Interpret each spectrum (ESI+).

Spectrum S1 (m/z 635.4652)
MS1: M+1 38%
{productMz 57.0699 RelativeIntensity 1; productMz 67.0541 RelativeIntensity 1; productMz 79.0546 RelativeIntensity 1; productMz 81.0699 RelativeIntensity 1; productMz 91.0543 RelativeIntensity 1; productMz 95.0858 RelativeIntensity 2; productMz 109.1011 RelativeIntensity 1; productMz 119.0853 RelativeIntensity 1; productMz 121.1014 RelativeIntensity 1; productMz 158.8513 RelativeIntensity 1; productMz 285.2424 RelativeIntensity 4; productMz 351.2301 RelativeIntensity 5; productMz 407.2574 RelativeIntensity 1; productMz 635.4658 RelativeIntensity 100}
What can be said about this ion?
Candidate ion formulas, none certain: C34H68O8P+ (score 0.87, explains 95%); C39H64NaO5+ (score 0.09, explains 95%). Top candidate: [M+H]+ of C34H67O8P. Under C34H68O8P+: peaks explained: 407.2574 C20H40O6P+, 351.2301 C17H36O5P+, 285.2424 C17H33O3+, 121.1014 C9H13+, 119.0853 C9H11+, 109.1011 C8H13+, 95.0858 C7H11+, 91.0543 C7H7+, 81.0699 C6H9+, 79.0546 C6H7+, 67.0541 C5H7+, 57.0699 C4H9+. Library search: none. Elutes at 1109 s. Energy setting: 32.

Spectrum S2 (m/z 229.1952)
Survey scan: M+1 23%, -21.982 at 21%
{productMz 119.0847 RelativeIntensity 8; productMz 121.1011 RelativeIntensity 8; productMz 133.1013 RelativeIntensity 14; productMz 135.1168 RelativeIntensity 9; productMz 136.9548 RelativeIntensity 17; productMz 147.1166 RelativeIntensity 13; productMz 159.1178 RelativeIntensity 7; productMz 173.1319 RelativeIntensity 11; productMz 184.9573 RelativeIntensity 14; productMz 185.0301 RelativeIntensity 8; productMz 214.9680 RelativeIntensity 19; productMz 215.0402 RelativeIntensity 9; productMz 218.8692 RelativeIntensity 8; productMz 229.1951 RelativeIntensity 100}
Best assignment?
The ion is C17H25+. This scan alone may not settle the call. Elutes at 1109 s. Energy setting: 32.

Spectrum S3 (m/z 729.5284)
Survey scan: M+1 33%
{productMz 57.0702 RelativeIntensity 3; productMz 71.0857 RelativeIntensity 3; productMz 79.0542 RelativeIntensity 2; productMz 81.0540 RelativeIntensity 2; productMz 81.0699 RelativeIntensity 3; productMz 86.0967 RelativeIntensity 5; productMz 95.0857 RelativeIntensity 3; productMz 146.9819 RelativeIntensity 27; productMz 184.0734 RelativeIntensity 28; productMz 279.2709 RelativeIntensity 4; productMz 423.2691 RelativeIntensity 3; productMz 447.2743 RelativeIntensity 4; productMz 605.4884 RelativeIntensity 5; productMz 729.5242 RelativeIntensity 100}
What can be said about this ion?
Fragments with one fitting formula: 95.0857 C7H11+, 86.0967 C5H12N+, 81.0699 C6H9+, 79.0542 C6H7+, 71.0857 C5H11+, 57.0702 C4H9+. Formula: undetermined. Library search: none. Elutes at 1109 s. Energy setting: 32.

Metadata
Source: Homo sapiens
Instrument: Thermo Q Exactive HF-X Orbitrap
Study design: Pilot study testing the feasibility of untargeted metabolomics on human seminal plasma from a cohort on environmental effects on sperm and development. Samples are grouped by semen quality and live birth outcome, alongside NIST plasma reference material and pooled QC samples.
Material: NIST SRM 1950 blood plasma
Run type: standard
Sample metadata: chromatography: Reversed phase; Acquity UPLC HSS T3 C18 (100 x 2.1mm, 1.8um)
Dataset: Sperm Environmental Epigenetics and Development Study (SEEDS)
